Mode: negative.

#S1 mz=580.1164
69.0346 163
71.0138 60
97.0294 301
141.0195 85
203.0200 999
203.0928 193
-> Formula candidates: C21H26NO18- (score 0.76, explains 100%); C32H23NO8P- (score 0.18, explains 100%). The first would be C21H27NO18 as [M-H]-. Under C21H26NO18-: fragments: 203.0928 C9H15O5-, 203.0200 C7H7O7-, 141.0195 C6H5O4-, 97.0294 C5H5O2-, 71.0138 C3H3O2-, 69.0346 C4H5O-. Collision energy 27.5.

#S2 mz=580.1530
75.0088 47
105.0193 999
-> Formula candidates: C22H30NO17- (score 0.78, explains 100%). The first would be C22H31NO17 as [M-H]-. Under C22H30NO17-: assigned ions: 105.0193 C3H5O4-, 75.0088 C2H3O3-. Collision energy 27.5.

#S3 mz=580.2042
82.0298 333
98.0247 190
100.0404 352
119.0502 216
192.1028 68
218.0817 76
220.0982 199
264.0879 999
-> Formula candidates: C27H34NO13- (score 0.89, explains 100%). The first would be C27H35NO13 as [M-H]-. Under C27H34NO13-: assigned ions: 264.0879 C13H14NO5-, 220.0982 C12H14NO3-, 218.0817 C12H12NO3-, 192.1028 C11H14NO2-, 119.0502 C8H7O-, 100.0404 C4H6NO2-, 98.0247 C4H4NO2-, 82.0298 C4H4NO-. Collision energy 27.5.

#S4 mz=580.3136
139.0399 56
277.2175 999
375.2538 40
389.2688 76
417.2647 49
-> Formula candidates: C30H46NO10- (score 0.84, explains 95%). Under C30H46NO10-: main product ions: 417.2647 C25H37O5-, 389.2688 C24H37O4-, 375.2538 C23H35O4-, 277.2175 C18H29O2-, 139.0399 C7H7O3-. Collision energy 27.5.

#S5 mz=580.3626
59.0138 92 C2H3O2-
78.9590 77 O3P-
224.0697 84 C7H15NO5P-
281.2487 999 C18H33O2-
506.3258 674 C25H49NO7P- (C3H6O2 lost)
-> A weak lead: LPC 18:1, C26H52NO7P, [M+CH3COO]-. Estimated probability 0.58. Collision energy 27.5.

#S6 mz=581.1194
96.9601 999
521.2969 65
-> Formula candidates: C23H25N4O12S- (score 0.30, explains 87%). Collision energy 27.5.

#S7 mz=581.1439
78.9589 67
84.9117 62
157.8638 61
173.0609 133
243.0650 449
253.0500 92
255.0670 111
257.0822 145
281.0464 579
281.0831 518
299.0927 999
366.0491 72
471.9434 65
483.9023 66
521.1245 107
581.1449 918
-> Neutral losses: C2H4O2 to 521.1245. Formula candidates: C26H30O13P- (score 0.57, explains 80%). The first would be C26H31O13P as [M-H]-. Under C26H30O13P-: peaks explained: 521.1245 C24H26O11P-, 299.0927 C17H15O5-, 281.0831 C17H13O4-, 281.0464 C16H9O5-, 257.0822 C15H13O4-, 255.0670 C15H11O4-, 253.0500 C15H9O4-, 243.0650 C7H16O7P-, 173.0609 C11H9O2-, 78.9589 O3P-. Collision energy 27.5.

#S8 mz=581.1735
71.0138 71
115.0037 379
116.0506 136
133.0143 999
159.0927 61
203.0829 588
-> By mass alone: 159.0927 C10H11N2-, 116.0506 C8H6N-, 115.0037 C4H3O4-, 71.0138 C3H3O2-. Formula candidates: C24H29N4O13- (score 0.16, explains 100%). Collision energy 27.5.

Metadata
Organism listed for the study: Coptis chinensis
Instrument: Q Exactive
Dataset: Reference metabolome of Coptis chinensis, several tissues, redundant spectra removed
